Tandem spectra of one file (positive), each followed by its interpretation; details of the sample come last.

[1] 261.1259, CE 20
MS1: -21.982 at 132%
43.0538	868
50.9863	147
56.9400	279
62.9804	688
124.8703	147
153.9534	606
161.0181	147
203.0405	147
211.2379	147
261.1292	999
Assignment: Tentative composition C10H22NaO6+. This ion alone may not settle the call. Some main peaks are unassigned, so the spectrum may be mixed. Retention 1354 s.

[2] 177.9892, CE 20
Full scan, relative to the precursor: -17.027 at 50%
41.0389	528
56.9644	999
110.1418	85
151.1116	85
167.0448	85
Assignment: Likely inorganic or metal-containing ion. This scan alone may not settle the call. Confidence 0.76. Retention 1354 s.

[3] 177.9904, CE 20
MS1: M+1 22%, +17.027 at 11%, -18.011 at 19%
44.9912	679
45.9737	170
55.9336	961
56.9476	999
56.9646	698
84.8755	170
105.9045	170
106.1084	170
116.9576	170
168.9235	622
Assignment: Likely inorganic or metal-containing ion. Confidence 0.65. Retention 1355 s.

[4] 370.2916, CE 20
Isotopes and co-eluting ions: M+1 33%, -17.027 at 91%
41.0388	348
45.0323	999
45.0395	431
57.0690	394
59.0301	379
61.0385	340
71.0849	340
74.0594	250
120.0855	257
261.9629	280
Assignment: Tentative composition C21H40NO4+. This scan alone may not settle the call. Confidence 0.89. Retention 1355 s.
Assigned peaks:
74.0594 C3H8NO+
71.0849 C5H11+
57.0690 C4H9+
45.0323 C2H5O+
41.0388 C3H5+

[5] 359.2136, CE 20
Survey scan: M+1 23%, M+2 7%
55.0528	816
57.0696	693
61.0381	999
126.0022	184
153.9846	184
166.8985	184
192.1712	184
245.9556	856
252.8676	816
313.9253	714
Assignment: By mass alone: 57.0696 C4H9+, 55.0528 C4H7+. Retention 1355 s.

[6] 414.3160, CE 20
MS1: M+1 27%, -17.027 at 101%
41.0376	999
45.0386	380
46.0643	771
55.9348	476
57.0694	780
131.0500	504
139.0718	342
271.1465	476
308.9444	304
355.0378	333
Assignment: By mass alone: 57.0694 C4H9+, 46.0643 C2H8N+, 41.0376 C3H5+. Retention 1355 s.

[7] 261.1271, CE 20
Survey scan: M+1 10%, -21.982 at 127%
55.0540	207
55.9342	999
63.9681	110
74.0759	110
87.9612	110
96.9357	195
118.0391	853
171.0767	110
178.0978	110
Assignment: Composition C10H22NaO6+; not identified further. This ion alone may not settle the call. Some main peaks are unassigned, so the spectrum may be mixed. Retention 1355 s.

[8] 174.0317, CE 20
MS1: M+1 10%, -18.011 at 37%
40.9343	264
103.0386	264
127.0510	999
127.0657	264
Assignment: Tentative composition C5H8N3O2S+. This scan alone may not settle the call. Confidence 0.88. Retention 1355 s.
Assigned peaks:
127.0510 C5H7N2O2+ (HNS lost)
Possible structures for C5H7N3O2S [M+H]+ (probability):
Tiazotic acid, Cc1nc(SCC(=O)O)n[nH]1: 0.20
not listed: 0.80

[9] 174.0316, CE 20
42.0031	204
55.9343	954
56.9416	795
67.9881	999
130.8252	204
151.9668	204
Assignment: [M+H]+ of C5H7N3O2S; best candidate, uncertain: Tiazotic acid, Cc1nc(SCC(=O)O)n[nH]1. Some main peaks are unassigned, so the spectrum may be mixed. Retention 1356 s.

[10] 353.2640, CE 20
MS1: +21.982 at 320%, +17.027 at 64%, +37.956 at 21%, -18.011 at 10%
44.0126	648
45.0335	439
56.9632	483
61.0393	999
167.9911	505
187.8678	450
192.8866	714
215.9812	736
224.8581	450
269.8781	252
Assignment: Tentative composition C21H37O4+. This ion alone may not settle the call. Some main peaks are unassigned, so the spectrum may be mixed. Retention 1356 s.

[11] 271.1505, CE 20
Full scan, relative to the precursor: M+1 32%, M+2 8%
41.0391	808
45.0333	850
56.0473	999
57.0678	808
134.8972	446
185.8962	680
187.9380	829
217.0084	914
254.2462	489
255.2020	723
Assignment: By mass alone: 57.0678 C4H9+, 56.0473 C3H6N+, 45.0333 C2H5O+, 41.0391 C3H5+. Retention 1356 s.

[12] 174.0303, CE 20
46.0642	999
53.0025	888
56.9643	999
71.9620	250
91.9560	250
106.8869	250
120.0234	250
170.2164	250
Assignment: Tentative composition C5H8N3O2S+. This scan alone may not settle the call. Confidence 0.73. Retention 1356 s.
Assigned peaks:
53.0025 C3HO+
46.0642 C2H8N+
Possible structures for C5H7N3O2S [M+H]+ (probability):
Tiazotic acid, Cc1nc(SCC(=O)O)n[nH]1: 0.16
not listed: 0.84

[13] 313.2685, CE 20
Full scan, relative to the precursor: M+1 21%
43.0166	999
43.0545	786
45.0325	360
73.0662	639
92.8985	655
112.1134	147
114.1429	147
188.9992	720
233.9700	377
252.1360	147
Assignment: Tentative composition C19H37O3+. This scan alone may not settle the call. Confidence 0.74. Retention 1357 s.
Assigned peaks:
73.0662 C4H9O+
45.0325 C2H5O+
43.0545 C3H7+
43.0166 C2H3O+

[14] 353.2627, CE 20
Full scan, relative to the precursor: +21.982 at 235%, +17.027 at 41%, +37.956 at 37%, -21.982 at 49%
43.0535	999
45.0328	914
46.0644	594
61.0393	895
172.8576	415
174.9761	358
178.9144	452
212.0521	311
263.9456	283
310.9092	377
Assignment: Tentative composition C21H37O4+. This ion alone may not settle the call. Some main peaks are unassigned, so the spectrum may be mixed. Retention 1357 s.

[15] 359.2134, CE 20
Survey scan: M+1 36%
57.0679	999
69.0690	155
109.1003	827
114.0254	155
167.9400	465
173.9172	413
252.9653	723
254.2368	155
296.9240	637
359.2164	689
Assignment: By mass alone: 69.0690 C5H9+, 57.0679 C4H9+. Retention 1357 s.

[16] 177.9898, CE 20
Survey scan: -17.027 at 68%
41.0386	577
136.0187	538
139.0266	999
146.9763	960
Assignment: Likely inorganic or metal-containing ion. This scan alone may not settle the call. Confidence 0.77. Retention 1357 s.

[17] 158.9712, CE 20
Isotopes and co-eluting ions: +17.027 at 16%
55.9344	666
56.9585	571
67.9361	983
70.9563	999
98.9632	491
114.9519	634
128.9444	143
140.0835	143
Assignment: Likely inorganic or metal-containing ion. Confidence 0.65. Retention 1357 s.

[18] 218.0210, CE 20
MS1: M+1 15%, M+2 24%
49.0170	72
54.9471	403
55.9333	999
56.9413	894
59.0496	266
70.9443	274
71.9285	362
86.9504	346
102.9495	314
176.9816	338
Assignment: Likely inorganic or metal-containing ion. Confidence 0.65. Retention 1358 s.

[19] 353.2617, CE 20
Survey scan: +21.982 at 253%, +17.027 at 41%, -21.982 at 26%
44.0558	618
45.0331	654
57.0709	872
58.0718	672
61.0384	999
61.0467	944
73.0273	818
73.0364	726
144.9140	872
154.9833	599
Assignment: By mass alone: 73.0273 C3H5O2+, 57.0709 C4H9+, 45.0331 C2H5O+. Retention 1358 s.

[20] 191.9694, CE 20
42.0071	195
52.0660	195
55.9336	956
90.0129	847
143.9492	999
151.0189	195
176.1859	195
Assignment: Likely inorganic or metal-containing ion. This scan alone may not settle the call. Confidence 0.78. Retention 1358 s.

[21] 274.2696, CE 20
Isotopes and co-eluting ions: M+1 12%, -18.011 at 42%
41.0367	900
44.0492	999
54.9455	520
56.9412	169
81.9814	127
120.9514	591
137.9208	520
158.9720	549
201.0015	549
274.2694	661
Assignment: By mass alone: 44.0492 C2H6N+, 41.0367 C3H5+. Retention 1358 s.

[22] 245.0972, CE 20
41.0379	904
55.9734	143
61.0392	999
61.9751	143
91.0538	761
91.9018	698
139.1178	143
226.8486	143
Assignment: By mass alone: 41.0379 C3H5+. Retention 1358 s.

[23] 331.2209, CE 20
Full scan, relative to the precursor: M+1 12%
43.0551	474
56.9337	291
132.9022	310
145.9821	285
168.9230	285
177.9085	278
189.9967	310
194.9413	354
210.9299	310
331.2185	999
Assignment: By mass alone: 43.0551 C3H7+. Retention 1359 s.

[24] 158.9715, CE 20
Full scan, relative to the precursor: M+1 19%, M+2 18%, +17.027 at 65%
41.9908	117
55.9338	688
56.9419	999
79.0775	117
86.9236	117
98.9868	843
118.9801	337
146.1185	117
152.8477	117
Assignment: Likely inorganic or metal-containing ion. Confidence 0.65. Retention 1359 s.

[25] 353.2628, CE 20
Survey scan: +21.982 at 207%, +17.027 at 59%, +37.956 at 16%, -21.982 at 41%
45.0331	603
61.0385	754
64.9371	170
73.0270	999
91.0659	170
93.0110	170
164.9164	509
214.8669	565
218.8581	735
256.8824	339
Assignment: Tentative composition C21H37O4+. This ion alone may not settle the call. Some main peaks are unassigned, so the spectrum may be mixed. Retention 1359 s.

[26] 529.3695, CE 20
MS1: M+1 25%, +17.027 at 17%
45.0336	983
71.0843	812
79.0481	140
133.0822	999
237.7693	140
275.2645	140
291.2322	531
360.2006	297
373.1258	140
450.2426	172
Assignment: By mass alone: 71.0843 C5H11+, 45.0336 C2H5O+. Retention 1359 s.

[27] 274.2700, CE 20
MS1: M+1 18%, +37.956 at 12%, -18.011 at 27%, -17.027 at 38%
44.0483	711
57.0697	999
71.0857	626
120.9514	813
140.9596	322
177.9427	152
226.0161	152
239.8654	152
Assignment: Tentative composition C16H36NO2+. Confidence 0.66. Retention 1359 s.
Assigned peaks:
71.0857 C5H11+
57.0697 C4H9+
44.0483 C2H6N+

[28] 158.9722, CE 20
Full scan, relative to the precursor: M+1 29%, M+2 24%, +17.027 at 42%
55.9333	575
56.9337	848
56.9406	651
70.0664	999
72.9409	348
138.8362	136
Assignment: Likely inorganic or metal-containing ion. Confidence 0.65. Retention 1359 s.

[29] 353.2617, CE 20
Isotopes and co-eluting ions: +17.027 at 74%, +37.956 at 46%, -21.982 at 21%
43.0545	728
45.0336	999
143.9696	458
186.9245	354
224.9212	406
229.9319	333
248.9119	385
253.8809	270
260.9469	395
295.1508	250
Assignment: By mass alone: 45.0336 C2H5O+, 43.0545 C3H7+. Retention 1359 s.

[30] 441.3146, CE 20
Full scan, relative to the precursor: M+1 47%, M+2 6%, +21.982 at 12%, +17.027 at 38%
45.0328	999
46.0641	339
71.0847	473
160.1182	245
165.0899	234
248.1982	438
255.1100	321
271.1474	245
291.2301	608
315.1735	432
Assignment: By mass alone: 71.0847 C5H11+, 46.0641 C2H8N+, 45.0328 C2H5O+. Retention 1360 s.

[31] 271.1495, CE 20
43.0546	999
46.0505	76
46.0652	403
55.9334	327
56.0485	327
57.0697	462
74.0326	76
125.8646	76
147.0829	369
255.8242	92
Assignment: By mass alone: 57.0697 C4H9+, 56.0485 C3H6N+, 46.0652 C2H8N+, 43.0546 C3H7+. Retention 1360 s.

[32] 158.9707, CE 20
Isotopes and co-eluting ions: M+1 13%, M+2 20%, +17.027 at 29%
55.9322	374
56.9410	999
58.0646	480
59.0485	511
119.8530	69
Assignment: Likely inorganic or metal-containing ion. Confidence 0.80. Retention 1360 s.

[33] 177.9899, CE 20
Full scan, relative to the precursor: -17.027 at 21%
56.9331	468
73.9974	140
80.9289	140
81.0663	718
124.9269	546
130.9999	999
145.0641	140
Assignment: Likely inorganic or metal-containing ion. This scan alone may not settle the call. Confidence 0.76. Retention 1360 s.

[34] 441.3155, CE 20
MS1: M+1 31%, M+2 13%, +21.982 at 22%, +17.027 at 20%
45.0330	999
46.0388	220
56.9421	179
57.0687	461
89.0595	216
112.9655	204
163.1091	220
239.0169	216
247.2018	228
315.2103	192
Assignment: By mass alone: 89.0595 C4H9O2+, 57.0687 C4H9+, 45.0330 C2H5O+. Retention 1360 s.

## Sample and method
Source: Homo sapiens
MS platform: Bruker TIMS tof MS
Sample metadata: material: urine; extract: FASP filtrate; factor: Metabolite peak Area; sample source: Urine; chromatography: Reversed phase; Bruker Intensity Solo 1.8 C18-2 (2.1 × 100 mm 1.8 μm 90 Å)
Dataset: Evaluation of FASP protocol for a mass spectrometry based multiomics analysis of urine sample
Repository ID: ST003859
